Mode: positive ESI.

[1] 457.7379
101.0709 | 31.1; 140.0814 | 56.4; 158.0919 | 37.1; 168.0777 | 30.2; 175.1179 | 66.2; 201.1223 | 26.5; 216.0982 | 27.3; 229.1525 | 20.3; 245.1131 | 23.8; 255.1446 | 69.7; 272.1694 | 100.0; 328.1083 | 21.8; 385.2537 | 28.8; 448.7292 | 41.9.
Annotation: Low-mass fragments fit 101.0709 C4H9N2O+. Formula: undetermined. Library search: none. Elutes at 98 s.

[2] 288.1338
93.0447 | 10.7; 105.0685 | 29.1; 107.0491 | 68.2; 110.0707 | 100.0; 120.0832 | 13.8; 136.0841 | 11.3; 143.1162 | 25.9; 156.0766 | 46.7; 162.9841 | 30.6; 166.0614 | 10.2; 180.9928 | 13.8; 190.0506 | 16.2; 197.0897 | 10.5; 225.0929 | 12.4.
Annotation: Tentative composition C15H18N3O3+. Class: Carboxylic acids and derivatives. (p = 0.88). Elutes at 117 s.
Peak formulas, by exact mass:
- 93.0447 = C5H5N2+
- 107.0491 = C7H7O+
- 110.0707 = C5H8N3+
- 156.0766 = C6H10N3O2+
- 166.0614 = C7H8N3O2+
- 190.0506 = C10H8NO3+ loss of C5H10N2

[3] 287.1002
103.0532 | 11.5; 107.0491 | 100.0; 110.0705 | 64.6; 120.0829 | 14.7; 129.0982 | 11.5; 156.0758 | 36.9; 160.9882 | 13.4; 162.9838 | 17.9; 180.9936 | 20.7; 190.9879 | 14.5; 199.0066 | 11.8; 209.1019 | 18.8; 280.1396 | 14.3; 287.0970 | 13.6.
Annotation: Low-mass fragments fit 110.0705 C5H8N3+. Possible markers: 110.0705 (histidine immonium). Formula: undetermined. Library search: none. Elutes at 112 s.

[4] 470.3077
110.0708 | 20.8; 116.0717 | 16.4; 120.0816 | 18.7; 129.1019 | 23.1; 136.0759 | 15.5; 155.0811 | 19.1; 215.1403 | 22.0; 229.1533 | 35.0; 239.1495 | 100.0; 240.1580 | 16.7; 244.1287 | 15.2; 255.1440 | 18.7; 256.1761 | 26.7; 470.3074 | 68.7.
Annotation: Low-mass fragments fit 136.0759 C8H10NO+, 120.0816 C8H10N+. Possible markers: 136.0759 (tyrosine immonium), 120.0816 (phenylalanine immonium). Formula: undetermined. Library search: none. Elutes at 143 s.

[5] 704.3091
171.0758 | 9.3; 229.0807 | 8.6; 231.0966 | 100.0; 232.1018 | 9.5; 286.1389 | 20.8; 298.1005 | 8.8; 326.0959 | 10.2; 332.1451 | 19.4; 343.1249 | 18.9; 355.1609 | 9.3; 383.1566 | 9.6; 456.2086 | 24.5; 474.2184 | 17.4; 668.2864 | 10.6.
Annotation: Mass differences fit 2 H2O to 668.2864. Candidate ion formulas, none certain: C37H43FN5O8+ (score 0.84, explains 100%). If right, neutral C37H42FN5O8, [M+H]+. If C37H43FN5O8+: peaks explained: 668.2864 C37H39FN5O6+, 231.0966 C9H15N2O5+, 229.0807 C9H13N2O5+, 171.0758 C7H11N2O3+. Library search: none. Elutes at 143 s.

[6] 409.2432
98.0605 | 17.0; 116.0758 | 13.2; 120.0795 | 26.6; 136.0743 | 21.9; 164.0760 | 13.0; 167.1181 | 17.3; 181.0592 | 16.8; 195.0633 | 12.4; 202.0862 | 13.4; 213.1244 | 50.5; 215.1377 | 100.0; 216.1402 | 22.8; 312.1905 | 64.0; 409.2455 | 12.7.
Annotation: Low-mass fragments fit 167.1181 C9H15N2O+, 98.0605 C5H8NO+. Formula: undetermined. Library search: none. Elutes at 97 s.

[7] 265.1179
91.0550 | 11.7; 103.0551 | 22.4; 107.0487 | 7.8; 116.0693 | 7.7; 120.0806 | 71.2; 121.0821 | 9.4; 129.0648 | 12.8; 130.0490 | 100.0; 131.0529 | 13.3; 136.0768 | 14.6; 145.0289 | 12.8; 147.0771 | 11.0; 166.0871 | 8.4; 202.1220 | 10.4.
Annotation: [M+H]+ of C13H16N2O4; best candidate, uncertain: Phenylacetylglutamine, NC(=O)CCC(NC(=O)Cc1ccccc1)C(=O)O. (p = 0.57). Elutes at 128 s.
Possible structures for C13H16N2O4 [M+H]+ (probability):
- Phenylacetylglutamine, NC(=O)CCC(NC(=O)Cc1ccccc1)C(=O)O, p=57%
- something else, p=43%
Peak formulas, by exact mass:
- 91.0550 = C7H7+
- 103.0551 = C8H7+
- 107.0487 = C7H7O+
- 116.0693 = C5H10NO2+
- 120.0806 = C8H10N+
- 129.0648 = C5H9N2O2+
- 130.0490 = C5H8NO3+
- 145.0289 = C9H5O2+
- 147.0771 = C5H11N2O3+
- 166.0871 = C9H12NO2+ loss of C4H5NO2

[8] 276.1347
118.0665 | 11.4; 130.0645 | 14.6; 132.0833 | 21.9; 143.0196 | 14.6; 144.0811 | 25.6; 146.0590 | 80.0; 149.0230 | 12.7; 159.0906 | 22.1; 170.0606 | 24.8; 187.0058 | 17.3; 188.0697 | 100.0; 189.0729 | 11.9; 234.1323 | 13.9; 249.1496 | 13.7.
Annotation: Ion C14H18N3O3+, likely [M+H]+ of C14H17N3O3; structure open. Class: Carboxylic acids and derivatives. (p = 0.76). Elutes at 118 s.
Possible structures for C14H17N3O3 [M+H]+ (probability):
- Alanyl-tryptophan, CC(N)C(=O)NC(Cc1c[nH]c2ccccc12)C(=O)O, p=30%
- CNCC(=O)NC(Cc1c[nH]c2ccccc12)C(=O)O, p=12%
- tryptophylalanine, CC(NC(=O)C(N)Cc1c[nH]c2ccccc12)C(=O)O, p=4%
- 2-(ethylcarbamoylamino)-3-(1H-indol-3-yl)propanoic acid, CCNC(=O)NC(Cc1c[nH]c2ccccc12)C(=O)O, p=3%
- 2-(3-aminopropanoylamino)-3-(1H-indol-3-yl)propanoic acid, NCCC(=O)NC(Cc1c[nH]c2ccccc12)C(=O)O (in silico), p=3%
- something else, p=48%
Peak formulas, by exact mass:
- 130.0645 = C9H8N+
- 144.0811 = C10H10N+
- 146.0590 = C9H8NO+
- 149.0230 = C8H5O3+
- 159.0906 = C10H11N2+
- 170.0606 = C11H8NO+
- 188.0697 = C11H10NO2+ loss of C3H8N2O

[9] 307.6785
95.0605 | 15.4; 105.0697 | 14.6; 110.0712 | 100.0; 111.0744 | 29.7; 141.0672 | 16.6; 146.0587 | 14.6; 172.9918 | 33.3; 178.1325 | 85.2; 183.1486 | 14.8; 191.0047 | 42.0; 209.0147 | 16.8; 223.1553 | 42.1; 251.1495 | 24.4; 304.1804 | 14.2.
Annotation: Low-mass fragments fit 105.0697 C8H9+, 95.0605 C5H7N2+. Formula: undetermined. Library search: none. Elutes at 147 s.

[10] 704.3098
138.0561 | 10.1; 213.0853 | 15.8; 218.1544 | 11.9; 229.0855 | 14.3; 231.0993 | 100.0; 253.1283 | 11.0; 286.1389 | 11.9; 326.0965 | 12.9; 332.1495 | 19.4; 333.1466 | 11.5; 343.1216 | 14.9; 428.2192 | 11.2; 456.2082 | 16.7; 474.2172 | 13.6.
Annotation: Formula: undetermined. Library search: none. Elutes at 135 s.

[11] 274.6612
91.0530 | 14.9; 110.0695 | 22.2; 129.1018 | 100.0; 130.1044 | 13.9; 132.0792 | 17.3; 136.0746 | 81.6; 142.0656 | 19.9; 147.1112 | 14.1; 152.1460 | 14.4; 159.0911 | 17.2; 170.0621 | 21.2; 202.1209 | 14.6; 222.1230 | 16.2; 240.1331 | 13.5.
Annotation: Formula: undetermined. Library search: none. Elutes at 149 s.

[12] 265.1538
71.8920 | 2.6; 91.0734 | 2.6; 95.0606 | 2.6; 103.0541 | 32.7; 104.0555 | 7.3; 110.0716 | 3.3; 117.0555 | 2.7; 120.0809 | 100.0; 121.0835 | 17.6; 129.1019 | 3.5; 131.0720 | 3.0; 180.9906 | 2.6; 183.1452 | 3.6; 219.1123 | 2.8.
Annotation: [M+H]+ of C14H20N2O3; a weak lead is Phenylalanylvaline, CC(C)C(NC(=O)C(N)Cc1ccccc1)C(=O)O or something close to it. Class: Carboxylic acids and derivatives. (p = 0.63). Elutes at 96 s.
Possible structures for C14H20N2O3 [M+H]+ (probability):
- Phenylalanylvaline, CC(C)C(NC(=O)C(N)Cc1ccccc1)C(=O)O, p=63%
- something else, p=37%
Peak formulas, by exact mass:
- 103.0541 = C8H7+
- 120.0809 = C8H10N+

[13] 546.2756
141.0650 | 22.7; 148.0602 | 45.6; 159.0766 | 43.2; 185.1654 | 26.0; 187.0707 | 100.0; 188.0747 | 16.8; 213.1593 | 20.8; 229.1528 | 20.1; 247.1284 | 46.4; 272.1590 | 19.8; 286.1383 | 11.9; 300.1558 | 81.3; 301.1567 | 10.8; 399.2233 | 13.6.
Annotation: Ion C23H40N5O10+, likely [M+H]+ of C23H39N5O10; structure open. A better scan would help confirm this. (p = 0.80). Elutes at 138 s.
Peak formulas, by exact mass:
- 141.0650 = C6H9N2O2+
- 148.0602 = C5H10NO4+
- 159.0766 = C6H11N2O3+
- 185.1654 = C10H21N2O+
- 187.0707 = C7H11N2O4+
- 213.1593 = C11H21N2O2+
- 247.1284 = C10H19N2O5+
- 272.1590 = C12H22N3O4+
- 286.1383 = C12H20N3O5+
- 300.1558 = C13H22N3O5+

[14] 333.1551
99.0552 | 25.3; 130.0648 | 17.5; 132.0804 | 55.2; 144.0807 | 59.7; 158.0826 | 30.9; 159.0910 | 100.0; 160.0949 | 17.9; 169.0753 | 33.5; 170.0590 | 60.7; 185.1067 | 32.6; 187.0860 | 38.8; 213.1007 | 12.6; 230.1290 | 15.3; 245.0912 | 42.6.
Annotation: Likely CC(N)C(=O)NC(Cc1c[nH]c2ccccc12)C(=O)NCC(=O)O or a close isomer (C16H20N4O4, [M+H]+). Class: Polypeptides. (p = 0.75). Elutes at 104 s.
Possible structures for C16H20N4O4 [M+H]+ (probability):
- CC(N)C(=O)NC(Cc1c[nH]c2ccccc12)C(=O)NCC(=O)O, p=75%
- something else, p=25%
Peak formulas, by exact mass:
- 99.0552 = C4H7N2O+
- 130.0648 = C9H8N+
- 132.0804 = C9H10N+
- 144.0807 = C10H10N+
- 158.0826 = C10H10N2+•
- 159.0910 = C10H11N2+
- 169.0753 = C11H9N2+
- 170.0590 = C11H8NO+
- 185.1067 = C12H13N2+
- 187.0860 = C11H11N2O+
- 213.1007 = C13H13N2O+
- 230.1290 = C13H16N3O+
- 245.0912 = C13H13N2O3+ loss of C3H8N2O

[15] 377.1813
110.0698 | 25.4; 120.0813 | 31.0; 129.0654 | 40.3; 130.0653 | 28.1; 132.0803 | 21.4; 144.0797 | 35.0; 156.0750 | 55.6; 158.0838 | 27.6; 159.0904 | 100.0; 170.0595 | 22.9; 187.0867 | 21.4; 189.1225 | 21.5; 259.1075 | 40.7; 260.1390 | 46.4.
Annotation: [M+H]+ of C18H24N4O5; a weak lead is CC(NC(=O)C(Cc1c[nH]c2ccccc12)NC(=O)C(N)C(C)O)C(=O)O or something close to it. A better scan would help confirm this. (p = 0.52). Elutes at 138 s.
Possible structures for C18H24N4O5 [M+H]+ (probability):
- CC(NC(=O)C(Cc1c[nH]c2ccccc12)NC(=O)C(N)C(C)O)C(=O)O, p=33%
- something else, p=67%
Peak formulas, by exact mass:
- 120.0813 = C8H10N+
- 129.0654 = C5H9N2O2+
- 130.0653 = C9H8N+
- 132.0803 = C9H10N+
- 144.0797 = C10H10N+
- 158.0838 = C10H10N2+•
- 159.0904 = C10H11N2+
- 170.0595 = C11H8NO+
- 187.0867 = C11H11N2O+
- 189.1225 = C8H17N2O3+
- 259.1075 = C14H15N2O3+
- 260.1390 = C14H18N3O2+

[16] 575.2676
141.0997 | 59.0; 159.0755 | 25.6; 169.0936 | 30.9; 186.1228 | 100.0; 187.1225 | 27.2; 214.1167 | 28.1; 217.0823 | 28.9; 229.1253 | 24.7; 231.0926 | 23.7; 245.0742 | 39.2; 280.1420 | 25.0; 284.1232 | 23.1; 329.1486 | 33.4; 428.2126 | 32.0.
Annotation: Low-mass fragments fit 159.0755 C6H11N2O3+. Formula: undetermined. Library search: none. Elutes at 98 s.

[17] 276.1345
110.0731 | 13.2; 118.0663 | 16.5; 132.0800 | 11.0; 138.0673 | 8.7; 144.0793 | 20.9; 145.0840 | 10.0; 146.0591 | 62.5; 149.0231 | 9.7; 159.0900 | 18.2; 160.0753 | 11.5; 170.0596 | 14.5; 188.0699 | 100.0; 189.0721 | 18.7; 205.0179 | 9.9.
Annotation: [M+H]+ of C14H17N3O3; a weak lead is Alanyl-tryptophan, CC(N)C(=O)NC(Cc1c[nH]c2ccccc12)C(=O)O or something close to it. Class: Carboxylic acids and derivatives. (p = 0.66). Elutes at 119 s.
Possible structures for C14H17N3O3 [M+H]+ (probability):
- Alanyl-tryptophan, CC(N)C(=O)NC(Cc1c[nH]c2ccccc12)C(=O)O, p=66%
- something else, p=34%
Peak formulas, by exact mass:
- 132.0800 = C9H10N+
- 144.0793 = C10H10N+
- 146.0591 = C9H8NO+
- 149.0231 = C8H5O3+
- 160.0753 = C10H10NO+
- 170.0596 = C11H8NO+
- 188.0699 = C11H10NO2+ loss of C3H8N2O

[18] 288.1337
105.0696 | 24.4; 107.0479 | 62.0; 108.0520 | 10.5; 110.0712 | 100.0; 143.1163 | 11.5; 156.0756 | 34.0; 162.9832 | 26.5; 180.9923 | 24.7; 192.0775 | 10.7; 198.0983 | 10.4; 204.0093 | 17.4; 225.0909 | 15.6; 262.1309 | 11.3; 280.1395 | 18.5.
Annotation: Tentative composition C15H18N3O3+. (p = 0.64). Elutes at 115 s.
Peak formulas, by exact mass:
- 105.0696 = C8H9+
- 110.0712 = C5H8N3+
- 156.0756 = C6H10N3O2+
- 198.0983 = C9H14N2O3+•
- 262.1309 = C14H18N2O3+•

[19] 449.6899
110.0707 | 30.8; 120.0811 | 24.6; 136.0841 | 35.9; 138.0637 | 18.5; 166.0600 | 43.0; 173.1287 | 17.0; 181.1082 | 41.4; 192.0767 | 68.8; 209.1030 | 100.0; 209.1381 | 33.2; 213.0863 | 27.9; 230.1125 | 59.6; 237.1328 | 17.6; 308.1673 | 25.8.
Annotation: Low-mass fragments fit 120.0811 C8H10N+. Possible markers: 120.0811 (phenylalanine immonium). Formula: undetermined. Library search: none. Elutes at 130 s.

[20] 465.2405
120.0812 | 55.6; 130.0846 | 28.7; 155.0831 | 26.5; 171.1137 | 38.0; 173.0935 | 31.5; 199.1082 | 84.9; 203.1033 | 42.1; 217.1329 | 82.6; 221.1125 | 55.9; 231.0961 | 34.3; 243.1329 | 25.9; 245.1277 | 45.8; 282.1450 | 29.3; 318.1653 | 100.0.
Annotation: Low-mass fragments fit 120.0812 C8H10N+. Possible markers: 120.0812 (phenylalanine immonium). Formula: undetermined. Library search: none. Elutes at 156 s.

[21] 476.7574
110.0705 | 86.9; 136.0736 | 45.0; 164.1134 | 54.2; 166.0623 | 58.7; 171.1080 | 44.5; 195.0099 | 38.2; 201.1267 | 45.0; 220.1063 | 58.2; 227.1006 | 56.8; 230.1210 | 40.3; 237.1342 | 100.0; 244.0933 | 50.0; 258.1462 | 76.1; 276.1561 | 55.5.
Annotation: Low-mass fragments fit 110.0705 C5H8N3+. Possible markers: 110.0705 (histidine immonium). Formula: undetermined. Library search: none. Elutes at 108 s.

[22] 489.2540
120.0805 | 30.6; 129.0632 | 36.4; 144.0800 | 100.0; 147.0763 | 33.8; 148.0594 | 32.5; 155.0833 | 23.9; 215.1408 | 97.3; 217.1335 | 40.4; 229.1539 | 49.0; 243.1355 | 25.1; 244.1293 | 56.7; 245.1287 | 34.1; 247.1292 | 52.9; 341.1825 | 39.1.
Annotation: Low-mass fragments fit 144.0800 C10H10N+, 120.0805 C8H10N+. Possible markers: 120.0805 (phenylalanine immonium). Formula: undetermined. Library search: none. Elutes at 87 s.

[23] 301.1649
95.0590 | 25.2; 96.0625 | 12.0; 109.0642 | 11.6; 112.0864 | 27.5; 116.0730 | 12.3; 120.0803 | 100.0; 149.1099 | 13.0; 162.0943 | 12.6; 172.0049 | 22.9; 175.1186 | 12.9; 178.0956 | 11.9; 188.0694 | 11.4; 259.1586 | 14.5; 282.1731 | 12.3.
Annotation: Low-mass fragments fit 120.0803 C8H10N+. Possible markers: 120.0803 (phenylalanine immonium). Candidate ion formulas, none certain: C16H21N4O2+ (score 0.12, explains 43%). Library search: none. Elutes at 119 s.

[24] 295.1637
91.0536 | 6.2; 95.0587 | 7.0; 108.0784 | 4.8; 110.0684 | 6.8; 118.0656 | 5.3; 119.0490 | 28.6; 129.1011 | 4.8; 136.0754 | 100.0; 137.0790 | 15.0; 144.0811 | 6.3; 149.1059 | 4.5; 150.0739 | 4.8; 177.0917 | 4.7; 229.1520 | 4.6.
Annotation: [M+H]+ of C15H22N2O4; a weak lead is H-Tyr-Leu-OH, CC(C)CC(NC(=O)C(N)Cc1ccc(O)cc1)C(=O)O or something close to it. Class: Carboxylic acids and derivatives. (p = 0.66). Elutes at 123 s.
Peak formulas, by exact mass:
- 91.0536 = C7H7+
- 118.0656 = C8H8N+
- 119.0490 = C8H7O+
- 129.1011 = C6H13N2O+
- 136.0754 = C8H10NO+
- 144.0811 = C10H10N+
- 149.1059 = C9H13N2+
- 177.0917 = C11H13O2+

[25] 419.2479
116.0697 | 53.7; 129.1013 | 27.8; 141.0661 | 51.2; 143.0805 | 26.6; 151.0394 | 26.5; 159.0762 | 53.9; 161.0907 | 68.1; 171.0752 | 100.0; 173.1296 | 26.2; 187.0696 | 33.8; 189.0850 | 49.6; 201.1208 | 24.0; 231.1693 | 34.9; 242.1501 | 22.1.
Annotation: Ion C18H35N4O7+, likely [M+H]+ of C18H34N4O7; structure open. A better scan would help confirm this. (p = 0.78). Elutes at 157 s.
Possible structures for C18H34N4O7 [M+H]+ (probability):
- CC(C)CC(NC(=O)C(NC(=O)C(NC(=O)C(N)CO)C(C)O)C(C)C)C(=O)O, p=16%
- CCC(C)C(NC(=O)C(NC(=O)C(NC(=O)C(N)CO)C(C)O)C(C)C)C(=O)O (in silico), p=3%
- something else, p=81%
Peak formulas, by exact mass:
- 116.0697 = C5H10NO2+
- 129.1013 = C6H13N2O+
- 141.0661 = C6H9N2O2+
- 143.0805 = C6H11N2O2+
- 151.0394 = C8H7O3+
- 159.0762 = C6H11N2O3+
- 161.0907 = C6H13N2O3+
- 171.0752 = C7H11N2O3+
- 187.0696 = C7H11N2O4+
- 231.1693 = C11H23N2O3+
- 242.1501 = C11H20N3O3+

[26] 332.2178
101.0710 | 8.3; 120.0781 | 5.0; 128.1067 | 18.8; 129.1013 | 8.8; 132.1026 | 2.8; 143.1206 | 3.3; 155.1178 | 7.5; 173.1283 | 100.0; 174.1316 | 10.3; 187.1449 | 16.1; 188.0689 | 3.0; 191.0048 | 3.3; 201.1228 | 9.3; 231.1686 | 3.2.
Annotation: Ion C15H30N3O5+, likely [M+H]+ of C15H29N3O5; structure open. (p = 0.95). Elutes at 146 s.
Possible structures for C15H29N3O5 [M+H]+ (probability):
- Thr-Val-Ile, CCC(C)C(NC(=O)C(NC(=O)C(N)C(C)O)C(C)C)C(=O)O, p=19%
- Thr-Val-Leu, CC(C)CC(NC(=O)C(NC(=O)C(N)C(C)O)C(C)C)C(=O)O, p=17%
- something else, p=64%
Peak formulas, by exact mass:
- 101.0710 = C4H9N2O+
- 128.1067 = C7H14NO+
- 129.1013 = C6H13N2O+
- 155.1178 = C8H15N2O+
- 173.1283 = C8H17N2O2+
- 187.1449 = C9H19N2O2+
- 201.1228 = C9H17N2O3+

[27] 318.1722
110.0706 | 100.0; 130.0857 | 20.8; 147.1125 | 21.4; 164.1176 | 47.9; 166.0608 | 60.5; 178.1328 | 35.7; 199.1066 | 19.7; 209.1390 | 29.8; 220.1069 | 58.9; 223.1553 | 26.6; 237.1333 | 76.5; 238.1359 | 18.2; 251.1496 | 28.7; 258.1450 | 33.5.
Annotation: Low-mass fragments fit 110.0706 C5H8N3+. Possible markers: 110.0706 (histidine immonium). Formula: undetermined. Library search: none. Elutes at 124 s.

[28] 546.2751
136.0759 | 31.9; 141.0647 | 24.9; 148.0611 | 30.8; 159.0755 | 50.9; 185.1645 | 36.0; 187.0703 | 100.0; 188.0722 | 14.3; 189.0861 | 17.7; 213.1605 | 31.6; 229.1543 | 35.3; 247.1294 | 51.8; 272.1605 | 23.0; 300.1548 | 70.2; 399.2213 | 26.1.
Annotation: Ion C23H40N5O10+, likely [M+H]+ of C23H39N5O10; structure open. A better scan would help confirm this. (p = 0.82). Elutes at 136 s.
Peak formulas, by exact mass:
- 136.0759 = C8H10NO+
- 141.0647 = C6H9N2O2+
- 159.0755 = C6H11N2O3+
- 185.1645 = C10H21N2O+
- 187.0703 = C7H11N2O4+
- 189.0861 = C7H13N2O4+
- 213.1605 = C11H21N2O2+
- 229.1543 = C11H21N2O3+
- 247.1294 = C10H19N2O5+
- 272.1605 = C12H22N3O4+
- 300.1548 = C13H22N3O5+

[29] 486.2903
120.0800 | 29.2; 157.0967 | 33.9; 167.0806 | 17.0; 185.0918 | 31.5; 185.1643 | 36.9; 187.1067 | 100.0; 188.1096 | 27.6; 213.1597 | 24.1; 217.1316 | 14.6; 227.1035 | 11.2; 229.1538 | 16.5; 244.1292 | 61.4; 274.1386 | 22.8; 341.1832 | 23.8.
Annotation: Ion C22H40N5O7+, likely [M+H]+ of C22H39N5O7; structure open. A better scan would help confirm this. (p = 0.74). Elutes at 118 s.
Possible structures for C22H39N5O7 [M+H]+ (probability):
- CC(C)CC(NC(=O)C(N)C(C)C)C(=O)NC(CO)C(=O)N1CCCC1C(=O)NC(C)C(=O)O, p=25%
- CCC(C)C(NC(=O)C(N)C(C)C)C(=O)NC(CO)C(=O)N1CCCC1C(=O)NC(C)C(=O)O (in silico), p=4%
- something else, p=71%
Peak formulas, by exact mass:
- 120.0800 = C8H10N+
- 157.0967 = C7H13N2O2+
- 167.0806 = C8H11N2O2+
- 185.0918 = C8H13N2O3+
- 185.1643 = C10H21N2O+
- 187.1067 = C8H15N2O3+
- 213.1597 = C11H21N2O2+
- 227.1035 = C10H15N2O4+
- 229.1538 = C11H21N2O3+
- 244.1292 = C10H18N3O4+
- 274.1386 = C11H20N3O5+

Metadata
Organisms in the study include: Homo sapiens, Rattus norvegicus
Acquired on: maXis
Preparation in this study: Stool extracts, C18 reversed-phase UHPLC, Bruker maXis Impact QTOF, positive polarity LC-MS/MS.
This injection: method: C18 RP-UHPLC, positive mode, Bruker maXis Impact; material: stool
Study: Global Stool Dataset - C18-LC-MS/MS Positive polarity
